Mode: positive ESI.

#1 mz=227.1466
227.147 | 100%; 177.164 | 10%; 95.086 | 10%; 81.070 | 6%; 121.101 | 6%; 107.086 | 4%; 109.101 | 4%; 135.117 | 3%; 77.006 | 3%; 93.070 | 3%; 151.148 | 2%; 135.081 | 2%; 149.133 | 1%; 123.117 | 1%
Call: Likely formula C13H22OS ([M+H]+, ion C13H23OS+). It comes off at 520 s.
Annotated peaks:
- m/z 77.006 C2H5OS+ (loss of C11H18)
- m/z 81.070 C6H9+ (loss of C7H14OS)
- m/z 93.070 C7H9+ (loss of C6H14OS)
- m/z 95.086 C7H11+ (loss of C6H12OS)
- m/z 107.086 C8H11+ (loss of C5H12OS)
- m/z 109.101 C8H13+ (loss of C5H10OS)
- m/z 121.101 C9H13+ (loss of C4H10OS)
- m/z 123.117 C9H15+ (loss of C4H8OS)
- m/z 135.081 C9H11O+ (loss of C4H12S)
- m/z 135.117 C10H15+ (loss of C3H8OS)
- m/z 149.133 C11H17+ (loss of C2H6OS)
- m/z 151.148 C11H19+ (loss of C2H4OS)
- m/z 177.164 C13H21+ (loss of H2OS)
- m/z 227.147 C13H23OS+ (precursor)

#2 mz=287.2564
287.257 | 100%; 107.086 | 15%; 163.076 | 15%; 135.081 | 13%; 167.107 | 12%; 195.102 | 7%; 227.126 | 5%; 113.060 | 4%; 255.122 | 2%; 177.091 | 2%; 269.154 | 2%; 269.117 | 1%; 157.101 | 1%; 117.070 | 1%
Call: Not annotated. It comes off at 526 s.

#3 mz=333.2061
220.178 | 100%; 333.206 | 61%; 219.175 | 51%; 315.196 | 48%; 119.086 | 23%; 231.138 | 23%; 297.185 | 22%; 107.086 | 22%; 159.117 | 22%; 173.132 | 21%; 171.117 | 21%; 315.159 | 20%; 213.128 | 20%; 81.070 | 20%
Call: Likely formula C20H28O4 ([M+H]+, ion C20H29O4+). It comes off at 529 s.
Annotated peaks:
- m/z 81.070 C6H9+
- m/z 107.086 C8H11+
- m/z 119.086 C9H11+
- m/z 159.117 C12H15+ (loss of C8H14O4)
- m/z 171.117 C13H15+ (loss of C7H14O4)
- m/z 173.132 C13H17+ (loss of C7H12O4)
- m/z 213.128 C15H17O+ (loss of C5H12O3)
- m/z 219.175 C15H23O+ (loss of C5H6O3)
- m/z 231.138 C15H19O2+ (loss of C5H10O2)
- m/z 297.185 C20H25O2+ (loss of 2 H2O)
- m/z 315.196 C20H27O3+ (loss of H2O)
- m/z 333.206 C20H29O4+ (precursor)

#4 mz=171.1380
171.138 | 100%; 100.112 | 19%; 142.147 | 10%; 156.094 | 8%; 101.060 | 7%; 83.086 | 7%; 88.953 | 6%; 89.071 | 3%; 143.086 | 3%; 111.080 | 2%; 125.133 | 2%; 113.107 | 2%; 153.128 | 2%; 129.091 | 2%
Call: Likely formula C10H18O2 ([M+H]+, ion C10H19O2+). It comes off at 529 s.

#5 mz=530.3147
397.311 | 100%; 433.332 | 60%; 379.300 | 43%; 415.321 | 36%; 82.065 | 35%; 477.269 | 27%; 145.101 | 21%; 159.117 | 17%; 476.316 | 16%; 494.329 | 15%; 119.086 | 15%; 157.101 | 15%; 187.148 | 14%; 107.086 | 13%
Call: Best ion formula, uncertain: C27H48NO7S+. It comes off at 535 s.
Annotated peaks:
- m/z 107.086 C8H11+
- m/z 119.086 C9H11+
- m/z 145.101 C11H13+
- m/z 157.101 C12H13+
- m/z 159.117 C12H15+
- m/z 187.148 C14H19+
- m/z 433.332 C27H45O4+ (loss of H3NO3S)
- m/z 477.269 C27H41O5S+ (loss of 2 H2O + NH3)

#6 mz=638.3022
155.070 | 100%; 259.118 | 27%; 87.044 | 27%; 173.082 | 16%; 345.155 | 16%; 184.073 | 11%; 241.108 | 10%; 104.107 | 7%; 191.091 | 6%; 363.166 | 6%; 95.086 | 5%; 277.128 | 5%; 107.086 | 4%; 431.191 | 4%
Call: Likely CC(O)CC(=O)OC(C)CC(=O)OC(C)CC(=O)OC(C)CC(=O)OC(C)CC(=O)OC(C)CC(=O)OC(C)CC(=O)O (C28H44O15, [M+NH4]+). Class: Carboxylic acids and derivatives. It comes off at 538 s.
Candidates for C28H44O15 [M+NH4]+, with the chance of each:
- CC(O)CC(=O)OC(C)CC(=O)OC(C)CC(=O)OC(C)CC(=O)OC(C)CC(=O)OC(C)CC(=O)OC(C)CC(=O)O (0.72)
- other (0.28)
Annotated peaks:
- m/z 87.044 C4H7O2+
- m/z 95.086 C7H11+
- m/z 107.086 C8H11+
- m/z 155.070 C8H11O3+
- m/z 173.082 C8H13O4+
- m/z 184.073 C9H12O4+•
- m/z 191.091 C8H15O5+
- m/z 241.108 C12H17O5+
- m/z 259.118 C12H19O6+
- m/z 277.128 C12H21O7+
- m/z 345.155 C16H25O8+
- m/z 363.166 C16H27O9+
- m/z 431.191 C20H31O10+

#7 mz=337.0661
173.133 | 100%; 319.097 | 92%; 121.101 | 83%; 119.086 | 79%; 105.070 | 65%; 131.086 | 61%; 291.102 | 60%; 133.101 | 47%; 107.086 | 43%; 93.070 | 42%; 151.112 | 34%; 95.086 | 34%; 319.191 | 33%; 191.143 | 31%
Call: By mass alone: 133.101 C10H13+, 131.086 C10H11+, 121.101 C9H13+, 119.086 C9H11+, 107.086 C8H11+, 105.070 C8H9+, 95.086 C7H11+, 93.070 C7H9+. It comes off at 538 s.

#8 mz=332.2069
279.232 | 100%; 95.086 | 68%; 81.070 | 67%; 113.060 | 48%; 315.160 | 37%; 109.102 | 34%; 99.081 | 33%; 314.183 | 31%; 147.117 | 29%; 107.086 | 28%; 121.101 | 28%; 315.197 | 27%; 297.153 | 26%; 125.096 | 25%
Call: Ion formula C16H30NO6+; adduct and structure open. A better scan would help confirm this. It comes off at 540 s.
Annotated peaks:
- m/z 81.070 C6H9+
- m/z 95.086 C7H11+
- m/z 99.081 C6H11O+
- m/z 107.086 C8H11+
- m/z 109.102 C8H13+
- m/z 113.060 C6H9O2+
- m/z 121.101 C9H13+
- m/z 125.096 C8H13O+
- m/z 147.117 C11H15+ (loss of C5H15NO6)

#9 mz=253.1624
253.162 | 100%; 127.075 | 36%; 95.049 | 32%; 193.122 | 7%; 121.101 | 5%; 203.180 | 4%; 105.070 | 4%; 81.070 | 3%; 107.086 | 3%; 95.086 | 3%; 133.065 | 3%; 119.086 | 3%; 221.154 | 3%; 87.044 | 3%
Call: By mass alone: 121.101 C9H13+, 119.086 C9H11+, 107.086 C8H11+, 105.070 C8H9+, 95.086 C7H11+, 95.049 C6H7O+, 81.070 C6H9+. It comes off at 541 s.

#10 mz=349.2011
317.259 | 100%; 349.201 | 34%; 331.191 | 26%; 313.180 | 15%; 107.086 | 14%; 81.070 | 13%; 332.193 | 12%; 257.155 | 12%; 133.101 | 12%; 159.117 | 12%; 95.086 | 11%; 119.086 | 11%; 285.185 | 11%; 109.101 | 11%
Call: Likely formula C20H28O5 ([M+H]+, ion C20H29O5+). It comes off at 543 s.
Annotated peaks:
- m/z 81.070 C6H9+
- m/z 95.086 C7H11+
- m/z 107.086 C8H11+
- m/z 109.101 C8H13+
- m/z 119.086 C9H11+
- m/z 133.101 C10H13+
- m/z 159.117 C12H15+ (loss of C8H14O5)
- m/z 257.155 C17H21O2+ (loss of C3H8O3)
- m/z 285.185 C19H25O2+ (loss of CH2O2 + H2O)
- m/z 313.180 C20H25O3+ (loss of 2 H2O)
- m/z 331.191 C20H27O4+ (loss of H2O)
- m/z 349.201 C20H29O5+ (precursor)

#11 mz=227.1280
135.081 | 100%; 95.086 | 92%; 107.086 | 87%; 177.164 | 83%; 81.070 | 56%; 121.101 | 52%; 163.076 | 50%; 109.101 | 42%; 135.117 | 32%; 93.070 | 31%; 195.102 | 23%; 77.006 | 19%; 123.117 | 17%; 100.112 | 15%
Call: Likely formula C12H18O4 ([M+H]+, ion C12H19O4+). It comes off at 543 s.
Annotated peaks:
- m/z 81.070 C6H9+ (loss of C6H10O4)
- m/z 93.070 C7H9+ (loss of C5H10O4)
- m/z 95.086 C7H11+ (loss of C5H8O4)
- m/z 107.086 C8H11+ (loss of C4H8O4)
- m/z 109.101 C8H13+ (loss of C4H6O4)
- m/z 121.101 C9H13+ (loss of C3H6O4)
- m/z 123.117 C9H15+ (loss of C3H4O4)
- m/z 135.081 C9H11O+ (loss of C3H8O3)
- m/z 135.117 C10H15+ (loss of C2H4O4)
- m/z 163.076 C10H11O2+ (loss of C2H8O2)
- m/z 195.102 C11H15O3+ (loss of CH4O)

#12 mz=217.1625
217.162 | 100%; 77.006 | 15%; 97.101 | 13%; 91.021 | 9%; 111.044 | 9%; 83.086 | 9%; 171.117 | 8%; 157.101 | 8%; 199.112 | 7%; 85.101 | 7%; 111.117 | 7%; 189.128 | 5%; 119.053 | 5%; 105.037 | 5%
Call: Likely formula C12H24OS ([M+H]+, ion C12H25OS+). A better scan would help confirm this. It comes off at 546 s.
Annotated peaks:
- m/z 77.006 C2H5OS+ (loss of C10H20)
- m/z 83.086 C6H11+ (loss of C6H14OS)
- m/z 85.101 C6H13+ (loss of C6H12OS)
- m/z 91.021 C3H7OS+ (loss of C9H18)
- m/z 97.101 C7H13+ (loss of C5H12OS)
- m/z 105.037 C4H9OS+ (loss of C8H16)
- m/z 111.117 C8H15+ (loss of C4H10OS)
- m/z 119.053 C5H11OS+ (loss of C7H14)
- m/z 217.162 C12H25OS+ (precursor)

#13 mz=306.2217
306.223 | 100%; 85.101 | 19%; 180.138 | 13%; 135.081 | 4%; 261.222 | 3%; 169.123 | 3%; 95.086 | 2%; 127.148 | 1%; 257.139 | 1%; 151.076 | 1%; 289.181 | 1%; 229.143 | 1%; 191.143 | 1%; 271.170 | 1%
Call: By mass alone: 127.148 C9H19+, 95.086 C7H11+, 85.101 C6H13+. It comes off at 550 s.

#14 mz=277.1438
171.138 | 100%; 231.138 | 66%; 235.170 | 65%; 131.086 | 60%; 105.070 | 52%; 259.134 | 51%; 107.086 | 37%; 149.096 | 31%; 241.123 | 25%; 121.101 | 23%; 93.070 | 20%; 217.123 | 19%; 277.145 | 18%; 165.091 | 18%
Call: Ion formula C16H21O4+; adduct and structure open. It comes off at 553 s.
Annotated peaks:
- m/z 93.070 C7H9+ (loss of C9H12O4)
- m/z 105.070 C8H9+ (loss of C8H12O4)
- m/z 107.086 C8H11+ (loss of C8H10O4)
- m/z 121.101 C9H13+ (loss of C7H8O4)
- m/z 131.086 C10H11+ (loss of C6H10O4)
- m/z 149.096 C10H13O+ (loss of C6H8O3)
- m/z 165.091 C10H13O2+ (loss of C6H8O2)
- m/z 217.123 C14H17O2+ (loss of C2H4O2)
- m/z 231.138 C15H19O2+ (loss of CH2O2)
- m/z 241.123 C16H17O2+ (loss of 2 H2O)
- m/z 259.134 C16H19O3+ (loss of H2O)
- m/z 277.145 C16H21O4+ (precursor)

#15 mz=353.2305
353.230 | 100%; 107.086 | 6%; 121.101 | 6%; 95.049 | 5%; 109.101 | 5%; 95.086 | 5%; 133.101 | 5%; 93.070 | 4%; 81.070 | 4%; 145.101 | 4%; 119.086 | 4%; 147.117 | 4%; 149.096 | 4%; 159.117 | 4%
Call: Likely formula C18H34O5 ([M+Na]+, ion C18H34NaO5+). A better scan would help confirm this. It comes off at 553 s.
Annotated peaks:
- m/z 81.070 C6H9+
- m/z 93.070 C7H9+
- m/z 95.049 C6H7O+
- m/z 95.086 C7H11+
- m/z 107.086 C8H11+
- m/z 109.101 C8H13+
- m/z 119.086 C9H11+
- m/z 121.101 C9H13+
- m/z 133.101 C10H13+
- m/z 145.101 C11H13+
- m/z 147.117 C11H15+
- m/z 149.096 C10H13O+
- m/z 159.117 C12H15+ (loss of C6H19NaO5)
- m/z 353.230 C18H34NaO5+ (precursor)

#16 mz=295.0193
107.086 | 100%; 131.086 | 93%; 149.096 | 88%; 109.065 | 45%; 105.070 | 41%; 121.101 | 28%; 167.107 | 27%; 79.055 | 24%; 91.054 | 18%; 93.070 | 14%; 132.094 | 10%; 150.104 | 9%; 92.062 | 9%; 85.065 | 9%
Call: By mass alone: 93.070 C7H9+, 91.054 C7H7+, 85.065 C5H9O+, 79.055 C6H7+. It comes off at 557 s.

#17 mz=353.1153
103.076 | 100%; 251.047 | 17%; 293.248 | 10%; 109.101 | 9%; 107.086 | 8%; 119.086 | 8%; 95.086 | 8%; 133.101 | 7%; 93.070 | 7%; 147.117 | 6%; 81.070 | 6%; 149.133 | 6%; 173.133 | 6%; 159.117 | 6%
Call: Best ion formula, uncertain: C17H22O6P+. Class: Organic phosphoric acids and derivatives. A better scan would help confirm this. It comes off at 557 s.
Candidates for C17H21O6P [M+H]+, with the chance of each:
- COCCOCCOP(=O)(Oc1ccccc1)Oc1ccccc1 (in silico) (0.12)
- other (0.88)
Annotated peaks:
- m/z 81.070 C6H9+
- m/z 93.070 C7H9+
- m/z 95.086 C7H11+
- m/z 103.076 C5H11O2+
- m/z 107.086 C8H11+
- m/z 109.101 C8H13+
- m/z 119.086 C9H11+
- m/z 133.101 C10H13+
- m/z 147.117 C11H15+
- m/z 149.133 C11H17+
- m/z 159.117 C12H15+ (loss of C5H7O6P)
- m/z 173.133 C13H17+ (loss of C4H5O6P)
- m/z 251.047 C12H12O4P+ (loss of C5H10O2)

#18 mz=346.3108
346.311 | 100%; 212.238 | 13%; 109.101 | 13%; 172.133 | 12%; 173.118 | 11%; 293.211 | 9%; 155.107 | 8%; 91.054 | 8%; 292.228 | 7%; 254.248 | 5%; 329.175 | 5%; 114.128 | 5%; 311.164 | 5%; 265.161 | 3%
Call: Best ion formula, uncertain: C23H40NO+. It comes off at 561 s.
Annotated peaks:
- m/z 91.054 C7H7+
- m/z 109.101 C8H13+
- m/z 114.128 C7H16N+
- m/z 212.238 C14H30N+ (loss of C9H10O)
- m/z 254.248 C16H32NO+ (loss of C7H8)
- m/z 346.311 C23H40NO+ (precursor)

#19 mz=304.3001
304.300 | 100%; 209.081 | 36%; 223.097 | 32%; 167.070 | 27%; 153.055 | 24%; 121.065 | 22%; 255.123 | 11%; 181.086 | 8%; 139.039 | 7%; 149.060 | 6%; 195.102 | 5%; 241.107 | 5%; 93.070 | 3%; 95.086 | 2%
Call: Best ion formula, uncertain: C21H38N+. The call may need more than this one scan. Much of the strong signal is not assigned to this ion. It comes off at 562 s.

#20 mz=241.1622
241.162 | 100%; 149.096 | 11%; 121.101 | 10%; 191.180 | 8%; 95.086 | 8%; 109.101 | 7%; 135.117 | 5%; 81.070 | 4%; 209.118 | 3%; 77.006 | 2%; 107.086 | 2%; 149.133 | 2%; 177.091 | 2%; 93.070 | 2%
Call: Likely formula C14H24OS ([M+H]+, ion C14H25OS+). A better scan would help confirm this. It comes off at 563 s.
Annotated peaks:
- m/z 77.006 C2H5OS+ (loss of C12H20)
- m/z 81.070 C6H9+ (loss of C8H16OS)
- m/z 93.070 C7H9+ (loss of C7H16OS)
- m/z 95.086 C7H11+ (loss of C7H14OS)
- m/z 107.086 C8H11+ (loss of C6H14OS)
- m/z 109.101 C8H13+ (loss of C6H12OS)
- m/z 121.101 C9H13+ (loss of C5H12OS)
- m/z 135.117 C10H15+ (loss of C4H10OS)
- m/z 149.096 C10H13O+ (loss of C4H12S)
- m/z 149.133 C11H17+ (loss of C3H8OS)
- m/z 191.180 C14H23+ (loss of H2OS)
- m/z 241.162 C14H25OS+ (precursor)

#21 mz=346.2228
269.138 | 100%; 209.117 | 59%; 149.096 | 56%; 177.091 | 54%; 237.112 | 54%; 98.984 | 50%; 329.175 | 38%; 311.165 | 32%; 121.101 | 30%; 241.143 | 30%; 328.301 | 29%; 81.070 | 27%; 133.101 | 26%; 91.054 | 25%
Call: Best ion formula, uncertain: C17H32NO6+. It comes off at 565 s.
Annotated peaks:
- m/z 81.070 C6H9+
- m/z 91.054 C7H7+
- m/z 121.101 C9H13+
- m/z 133.101 C10H13+
- m/z 149.096 C10H13O+ (loss of C7H19NO5)
- m/z 177.091 C11H13O2+ (loss of C6H19NO4)
- m/z 241.143 C13H21O4+ (loss of C4H11NO2)
- m/z 269.138 C14H21O5+ (loss of C3H11NO)

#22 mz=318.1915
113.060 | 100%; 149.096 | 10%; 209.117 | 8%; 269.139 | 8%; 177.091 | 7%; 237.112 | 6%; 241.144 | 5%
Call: Ion formula C15H28NO6+; adduct and structure open. A better scan would help confirm this. It comes off at 565 s.
Annotated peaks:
- m/z 113.060 C6H9O2+
- m/z 149.096 C10H13O+ (loss of C5H15NO5)
- m/z 209.117 C12H17O3+ (loss of C3H11NO3)
- m/z 237.112 C13H17O4+ (loss of C2H11NO2)
- m/z 241.144 C13H21O4+ (loss of C2H7NO2)
- m/z 269.139 C14H21O5+ (loss of CH7NO)

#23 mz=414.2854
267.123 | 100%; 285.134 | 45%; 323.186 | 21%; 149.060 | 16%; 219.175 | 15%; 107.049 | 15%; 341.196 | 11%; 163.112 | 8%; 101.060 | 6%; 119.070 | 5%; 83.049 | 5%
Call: Ion formula C22H40NO6+; adduct and structure open. Much of the strong signal is not assigned to this ion. It comes off at 566 s.

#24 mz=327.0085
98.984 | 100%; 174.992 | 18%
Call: Best ion formula, uncertain: C9H19Cl3O4P+. It comes off at 567 s.
Candidates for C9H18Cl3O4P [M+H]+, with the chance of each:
- Tris(2-chloropropyl) phosphate, CC(Cl)COP(=O)(OCC(C)Cl)OCC(C)Cl (0.39)
- Tris(1-chloro-2-propyl)phosphate, CC(CCl)OP(=O)(OC(C)CCl)OC(C)CCl (0.17)
- bis(1-chloropropan-2-yl) 2-chloropropyl phosphate, CC(Cl)COP(=O)(OC(C)CCl)OC(C)CCl (0.06)
- 1-chloropropan-2-yl bis(2-chloropropyl) phosphate, CC(Cl)COP(=O)(OCC(C)Cl)OC(C)CCl (0.04)
- Tris(3-chloropropyl) phosphate, O=P(OCCCCl)(OCCCCl)OCCCCl (0.04)
- other (0.30)

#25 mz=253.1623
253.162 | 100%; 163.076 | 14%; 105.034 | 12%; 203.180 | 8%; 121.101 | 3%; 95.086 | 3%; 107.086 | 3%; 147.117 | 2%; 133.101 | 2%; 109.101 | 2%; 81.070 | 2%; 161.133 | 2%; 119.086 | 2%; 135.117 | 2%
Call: By mass alone: 161.133 C12H17+, 147.117 C11H15+, 135.117 C10H15+, 133.101 C10H13+, 121.101 C9H13+, 119.086 C9H11+, 109.101 C8H13+, 107.086 C8H11+, 95.086 C7H11+, 81.070 C6H9+. It comes off at 572 s.

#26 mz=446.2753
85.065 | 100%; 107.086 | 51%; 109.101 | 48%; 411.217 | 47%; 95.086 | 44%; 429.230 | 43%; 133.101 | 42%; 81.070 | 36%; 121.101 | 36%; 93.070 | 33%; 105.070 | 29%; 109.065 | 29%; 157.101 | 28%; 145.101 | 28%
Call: Likely formula C22H36O8 ([M+NH4]+, ion C22H40NO8+). It comes off at 577 s.
Annotated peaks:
- m/z 81.070 C6H9+
- m/z 85.065 C5H9O+
- m/z 93.070 C7H9+
- m/z 95.086 C7H11+
- m/z 105.070 C8H9+
- m/z 107.086 C8H11+
- m/z 109.065 C7H9O+
- m/z 109.101 C8H13+
- m/z 121.101 C9H13+
- m/z 133.101 C10H13+
- m/z 145.101 C11H13+
- m/z 157.101 C12H13+

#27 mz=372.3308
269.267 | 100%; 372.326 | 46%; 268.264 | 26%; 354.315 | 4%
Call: Ion formula C21H43N2O3+; adduct and structure open. What was isolated is the M+1 isotope of that ion. It comes off at 580 s.

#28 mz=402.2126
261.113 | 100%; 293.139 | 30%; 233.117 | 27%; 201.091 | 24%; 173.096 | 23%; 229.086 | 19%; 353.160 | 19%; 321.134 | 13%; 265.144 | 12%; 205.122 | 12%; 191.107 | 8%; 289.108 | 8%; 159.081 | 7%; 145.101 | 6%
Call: Likely formula C19H28O8 ([M+NH4]+, ion C19H32NO8+). Much of the strong signal is not assigned to this ion. It comes off at 582 s.

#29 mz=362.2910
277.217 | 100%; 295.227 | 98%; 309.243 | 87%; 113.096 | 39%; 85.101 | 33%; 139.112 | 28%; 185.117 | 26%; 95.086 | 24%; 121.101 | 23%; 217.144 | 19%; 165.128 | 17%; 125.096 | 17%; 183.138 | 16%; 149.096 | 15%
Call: Formula candidates: C19H40NO5+ (100% of fragment height). Assuming C19H40NO5+: main product ions: 309.243 C19H33O3+, 295.227 C18H31O3+, 277.217 C18H29O2+, 217.144 C11H21O4+, 185.117 C10H17O3+, 183.138 C11H19O2+, 165.128 C11H17O+, 149.096 C10H13O+, 139.112 C9H15O+, 125.096 C8H13O+, 121.101 C9H13+, 113.096 C7H13O+, 95.086 C7H11+, 85.101 C6H13+. It comes off at 583 s.

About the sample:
Source given for the study: environmental samples
Instrument: Q Exactive
Study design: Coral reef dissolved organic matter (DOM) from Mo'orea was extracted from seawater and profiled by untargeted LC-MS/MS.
Material: seawater DOM (PPL extract)
Setting: coral reef, Mo'orea
Method: Q Exactive LC-MS/MS, PPL extract
Project: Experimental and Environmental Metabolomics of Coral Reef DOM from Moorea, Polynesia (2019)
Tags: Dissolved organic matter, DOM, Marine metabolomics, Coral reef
